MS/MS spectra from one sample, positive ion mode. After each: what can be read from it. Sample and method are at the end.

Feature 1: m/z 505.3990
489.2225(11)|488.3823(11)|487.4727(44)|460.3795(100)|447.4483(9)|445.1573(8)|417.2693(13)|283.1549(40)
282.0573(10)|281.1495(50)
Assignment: Tentative composition C30H53N2O4+. Elutes at 43.2 min.
Peak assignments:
  281.1495: C14H21N2O4+
  460.3795: C29H50NO3+ loss of CH3NO

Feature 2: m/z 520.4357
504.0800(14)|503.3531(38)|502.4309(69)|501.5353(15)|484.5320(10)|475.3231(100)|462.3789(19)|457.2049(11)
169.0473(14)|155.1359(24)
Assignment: Tentative composition C32H58NO4+. Some main peaks are unassigned, so the spectrum may be mixed. Elutes at 43.8 min.

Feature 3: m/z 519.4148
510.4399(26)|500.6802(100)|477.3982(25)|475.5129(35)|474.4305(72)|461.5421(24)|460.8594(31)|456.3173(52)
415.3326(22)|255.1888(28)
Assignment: Tentative composition C31H55N2O4+. Another ion of the same compound would help confirm this. Some main peaks are unassigned, so the spectrum may be mixed. Elutes at 45.1 min.

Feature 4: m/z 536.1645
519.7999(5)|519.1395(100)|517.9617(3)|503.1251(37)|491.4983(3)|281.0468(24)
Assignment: Reads as siloxane background ion. This scan alone may not settle the call. Elutes at 44.3 min.

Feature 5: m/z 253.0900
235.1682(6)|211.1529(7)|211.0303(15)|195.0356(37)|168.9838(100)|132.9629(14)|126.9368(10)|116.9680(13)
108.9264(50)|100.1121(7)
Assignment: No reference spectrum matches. No confident formula. Elutes at 43.5 min.

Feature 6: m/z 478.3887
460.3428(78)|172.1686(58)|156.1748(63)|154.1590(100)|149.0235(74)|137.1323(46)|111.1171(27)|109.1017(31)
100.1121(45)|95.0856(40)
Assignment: Tentative composition C29H52NO4+. This scan alone may not settle the call. Elutes at 44.2 min.
Peak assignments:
  95.0856: C7H11+
  100.1121: C6H14N+
  109.1017: C8H13+
  111.1171: C8H15+
  137.1323: C10H17+
  149.0235: C8H5O3+
  154.1590: C10H20N+
  156.1748: C10H22N+

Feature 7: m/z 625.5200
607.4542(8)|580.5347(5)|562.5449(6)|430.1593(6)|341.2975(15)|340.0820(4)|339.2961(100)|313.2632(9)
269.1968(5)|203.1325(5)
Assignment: Ion formula C41H69O4+; adduct and structure open. This scan alone may not settle the call. Some main peaks are unassigned, so the spectrum may be mixed. Elutes at 44.8 min.

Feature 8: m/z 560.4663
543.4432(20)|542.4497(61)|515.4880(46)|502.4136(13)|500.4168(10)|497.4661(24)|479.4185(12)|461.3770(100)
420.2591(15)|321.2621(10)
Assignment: Tentative composition C35H62NO4+. Elutes at 44.9 min.

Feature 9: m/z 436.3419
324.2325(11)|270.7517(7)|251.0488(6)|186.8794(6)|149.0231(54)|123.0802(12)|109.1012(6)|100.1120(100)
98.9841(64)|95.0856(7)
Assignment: Tentative composition C26H46NO4+. The call may need more than this one scan. Elutes at 44.8 min.
Peak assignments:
  95.0856: C7H11+
  109.1012: C8H13+
  123.0802: C8H11O+
  149.0231: C8H5O3+

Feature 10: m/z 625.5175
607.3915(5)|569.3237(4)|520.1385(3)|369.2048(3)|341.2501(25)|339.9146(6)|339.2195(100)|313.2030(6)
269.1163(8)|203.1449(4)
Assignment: Ion formula C41H69O4+; adduct and structure open. This scan alone may not settle the call. Some main peaks are unassigned, so the spectrum may be mixed. Elutes at 43.7 min.

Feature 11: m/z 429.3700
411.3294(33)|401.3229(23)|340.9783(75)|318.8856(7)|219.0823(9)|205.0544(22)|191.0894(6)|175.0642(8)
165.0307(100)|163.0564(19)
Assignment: Ion formula C29H49O2+; adduct and structure open. This scan alone may not settle the call. Some main peaks are unassigned, so the spectrum may be mixed. Elutes at 43.0 min.

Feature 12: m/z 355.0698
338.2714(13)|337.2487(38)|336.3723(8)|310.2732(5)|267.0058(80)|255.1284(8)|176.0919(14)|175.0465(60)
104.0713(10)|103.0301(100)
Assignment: Reads as siloxane background ion. This scan alone may not settle the call. Elutes at 43.3 min.

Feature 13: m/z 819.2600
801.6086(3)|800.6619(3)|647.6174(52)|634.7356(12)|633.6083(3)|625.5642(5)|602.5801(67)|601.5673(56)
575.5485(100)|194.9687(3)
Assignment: Tentative composition C44H44NaO14+. Some main peaks are unassigned, so the spectrum may be mixed. Elutes at 43.6 min.

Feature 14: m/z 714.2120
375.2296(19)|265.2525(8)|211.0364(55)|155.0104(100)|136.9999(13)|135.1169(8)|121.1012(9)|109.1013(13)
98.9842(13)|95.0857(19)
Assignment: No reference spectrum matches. No confident formula. Low-mass fragments fit 135.1169 C10H15+, 121.1012 C9H13+, 109.1013 C8H13+, 95.0857 C7H11+. Elutes at 45.5 min.

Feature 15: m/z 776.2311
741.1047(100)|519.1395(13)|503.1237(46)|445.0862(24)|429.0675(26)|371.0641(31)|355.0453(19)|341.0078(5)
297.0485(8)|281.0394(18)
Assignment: Reads as siloxane background ion. This scan alone may not settle the call. Elutes at 43.5 min.

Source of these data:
Organism: Mus musculus
Mass spectrometer: LTQ Orbitrap Velos
Method: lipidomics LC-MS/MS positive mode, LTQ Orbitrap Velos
Treatment: mock infection (PBS)
Time: 1 days
Material: lung
Data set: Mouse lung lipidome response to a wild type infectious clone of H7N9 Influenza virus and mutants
